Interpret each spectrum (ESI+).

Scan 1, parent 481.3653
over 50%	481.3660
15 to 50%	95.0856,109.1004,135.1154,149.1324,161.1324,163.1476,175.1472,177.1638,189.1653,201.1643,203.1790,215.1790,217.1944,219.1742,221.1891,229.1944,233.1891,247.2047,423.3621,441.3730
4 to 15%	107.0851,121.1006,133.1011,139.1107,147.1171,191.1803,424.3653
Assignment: C30H50NaO3+; most likely C30H50O3 as [M+Na]+. No structure assigned. Eluted at 438 s.

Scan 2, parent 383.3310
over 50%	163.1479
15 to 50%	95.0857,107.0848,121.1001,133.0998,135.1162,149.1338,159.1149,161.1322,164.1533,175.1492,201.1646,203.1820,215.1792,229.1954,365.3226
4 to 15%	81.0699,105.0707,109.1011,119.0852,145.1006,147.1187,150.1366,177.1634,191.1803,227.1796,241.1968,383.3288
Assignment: C27H43O+; most likely C27H42O as [M+H]+. No structure assigned. Eluted at 438 s.

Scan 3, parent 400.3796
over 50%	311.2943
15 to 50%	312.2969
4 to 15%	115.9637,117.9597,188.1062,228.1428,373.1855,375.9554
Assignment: Ion formula probably C24H50NO3+. Eluted at 456 s.
Chance of each structure for C24H50NO3 [M]+: 0.42 2-hydroxyethyl-dimethyl-(2-octadecanoyloxyethyl)azanium, CCCCCCCCCCCCCCCCCC(=O)OCC[N+](C)(C)CCO; 0.58 none of these

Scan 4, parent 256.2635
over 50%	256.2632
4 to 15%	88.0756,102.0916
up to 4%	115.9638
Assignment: C16H34NO+; most likely C16H33NO as [M+H]+. No structure assigned. Eluted at 468 s.
Chance of each structure for C16H33NO [M+H]+: 0.32 Palmitamide, CCCCCCCCCCCCCCCC(N)=O; 0.09 N-tetradecylacetamide, CCCCCCCCCCCCCCNC(C)=O; 0.04 4-Dodecylmorpholine, CCCCCCCCCCCCN1CCOCC1; 0.55 none of these

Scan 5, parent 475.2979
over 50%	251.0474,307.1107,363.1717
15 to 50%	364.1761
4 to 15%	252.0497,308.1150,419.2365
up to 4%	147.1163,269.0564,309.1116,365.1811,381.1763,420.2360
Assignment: [M+H]+ of C28H43O4P; best candidate, uncertain: bis(2,4-ditert-butylphenyl) hydrogen phosphate, CC(C)(C)c1ccc(OP(=O)(O)Oc2ccc(C(C)(C)C)cc2C(C)(C)C)c(C(C)(C)C)c1. This scan alone may not settle the call. Eluted at 495 s.
Chance of each structure for C28H43O4P [M+H]+: 0.54 bis(2,4-ditert-butylphenyl) hydrogen phosphate, CC(C)(C)c1ccc(OP(=O)(O)Oc2ccc(C(C)(C)C)cc2C(C)(C)C)c(C(C)(C)C)c1; 0.46 none of these

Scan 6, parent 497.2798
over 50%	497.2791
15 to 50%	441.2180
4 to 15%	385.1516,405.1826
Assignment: Precursor loses C4H8 to 441.2180. The ion is C28H43NaO4P+. This ion alone may not settle the call. Eluted at 495 s.

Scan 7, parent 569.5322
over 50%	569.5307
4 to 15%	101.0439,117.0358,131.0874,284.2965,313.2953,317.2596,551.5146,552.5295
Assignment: Likely inorganic or metal-containing ion. This scan alone may not settle the call. Eluted at 504 s.

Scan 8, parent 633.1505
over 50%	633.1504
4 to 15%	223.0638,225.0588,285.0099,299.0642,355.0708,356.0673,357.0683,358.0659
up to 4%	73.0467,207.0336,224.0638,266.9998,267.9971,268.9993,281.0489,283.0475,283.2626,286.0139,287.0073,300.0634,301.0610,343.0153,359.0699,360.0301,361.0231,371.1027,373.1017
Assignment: Formula: undetermined. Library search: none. Eluted at 539 s.

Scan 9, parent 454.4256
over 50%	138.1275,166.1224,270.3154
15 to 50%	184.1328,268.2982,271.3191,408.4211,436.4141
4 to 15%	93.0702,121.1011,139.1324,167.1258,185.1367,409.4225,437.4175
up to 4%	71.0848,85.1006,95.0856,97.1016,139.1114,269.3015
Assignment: Precursor loses H2O to 436.4141. Tentatively 10-(octadecylamino)-10-oxodecanoic acid, CCCCCCCCCCCCCCCCCCNC(=O)CCCCCCCCC(=O)O or a related isomer (C28H55NO3, [M+H]+). Class: Fatty Acyls. Eluted at 550 s.
Chance of each structure for C28H55NO3 [M+H]+: 0.69 10-(octadecylamino)-10-oxodecanoic acid, CCCCCCCCCCCCCCCCCCNC(=O)CCCCCCCCC(=O)O; 0.31 none of these

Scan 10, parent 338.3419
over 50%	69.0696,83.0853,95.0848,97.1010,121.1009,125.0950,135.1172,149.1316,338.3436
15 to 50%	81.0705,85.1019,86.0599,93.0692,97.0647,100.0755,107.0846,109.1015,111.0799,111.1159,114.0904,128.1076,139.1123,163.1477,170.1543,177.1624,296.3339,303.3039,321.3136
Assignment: Precursor loses H2O + NH3 to 303.3039. Fragments with one fitting formula: 135.1172 C10H15+, 121.1009 C9H13+, 100.0755 C5H10NO+, 97.1010 C7H13+, 95.0848 C7H11+, 93.0692 C7H9+, 83.0853 C6H11+, 69.0696 C5H9+. Tentative formulas, best first: C22H44NO+ (score 0.84, explains 63%). Top candidate: [M+H]+ of C22H43NO. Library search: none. Eluted at 554 s.

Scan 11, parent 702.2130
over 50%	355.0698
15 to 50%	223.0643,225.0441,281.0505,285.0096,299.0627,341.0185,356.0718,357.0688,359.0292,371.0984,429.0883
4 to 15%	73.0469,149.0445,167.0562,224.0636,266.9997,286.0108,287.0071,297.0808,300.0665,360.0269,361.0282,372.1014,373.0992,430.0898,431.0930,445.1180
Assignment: Fragments with one fitting formula: 167.0562 C6H7N4O2+, 149.0445 C5H9O5+. Formula: undetermined. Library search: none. Eluted at 569 s.

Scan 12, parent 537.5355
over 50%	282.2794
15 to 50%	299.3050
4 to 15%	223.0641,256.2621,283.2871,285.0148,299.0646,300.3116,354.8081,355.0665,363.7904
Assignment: Tentatively N-[2-(hexadecanoylamino)ethyl]hexadecanamide, CCCCCCCCCCCCCCCC(=O)NCCNC(=O)CCCCCCCCCCCCCCC or a related isomer (C34H68N2O2, [M+H]+). Class: Fatty Acyls. Eluted at 575 s.
Chance of each structure for C34H68N2O2 [M+H]+: 0.68 N-[2-(hexadecanoylamino)ethyl]hexadecanamide, CCCCCCCCCCCCCCCC(=O)NCCNC(=O)CCCCCCCCCCCCCCC; 0.32 none of these

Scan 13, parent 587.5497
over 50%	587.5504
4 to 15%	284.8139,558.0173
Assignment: The ion is C36H72N2NaO2+. This ion alone may not settle the call. Eluted at 582 s.

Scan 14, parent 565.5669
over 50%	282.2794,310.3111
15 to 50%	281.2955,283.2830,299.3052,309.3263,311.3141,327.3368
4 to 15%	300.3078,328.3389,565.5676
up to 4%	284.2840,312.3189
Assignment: Likely N-[2-(hexadecanoylamino)ethyl]octadecanamide, CCCCCCCCCCCCCCCCCC(=O)NCCNC(=O)CCCCCCCCCCCCCCC or a close isomer (C36H72N2O2, [M+H]+). Class: Fatty Acyls. Eluted at 590 s.
Chance of each structure for C36H72N2O2 [M+H]+: 0.73 N-[2-(hexadecanoylamino)ethyl]octadecanamide, CCCCCCCCCCCCCCCCCC(=O)NCCNC(=O)CCCCCCCCCCCCCCC; 0.27 none of these

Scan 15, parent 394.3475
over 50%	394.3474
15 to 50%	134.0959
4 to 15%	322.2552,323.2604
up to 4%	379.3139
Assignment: [M+H]+ of C28H43N; best candidate, uncertain: DODPA, CC(C)(C)CC(C)(C)c1ccc(Nc2ccc(C(C)(C)CC(C)(C)C)cc2)cc1. Class: Benzene and substituted derivatives. Eluted at 593 s.
Chance of each structure for C28H43N [M+H]+: 0.53 DODPA, CC(C)(C)CC(C)(C)c1ccc(Nc2ccc(C(C)(C)CC(C)(C)C)cc2)cc1; 0.11 CCCCCC(C)(C)c1ccc(Nc2ccc(C(C)(C)CCCCC)cc2)cc1; 0.03 CCCC(C)C(C)(C)c1ccc(Nc2ccc(C(C)(C)C(C)CCC)cc2)cc1; 0.33 none of these

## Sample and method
Source: Acinonyx jubatus
Instrument: maXis
Study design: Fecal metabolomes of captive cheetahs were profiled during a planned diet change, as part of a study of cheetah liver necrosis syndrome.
This injection: material: feces; method: C18 UHPLC, maXis Q-TOF, positive mode; treatment: beef-only diet; extract: 50% methanol
Project: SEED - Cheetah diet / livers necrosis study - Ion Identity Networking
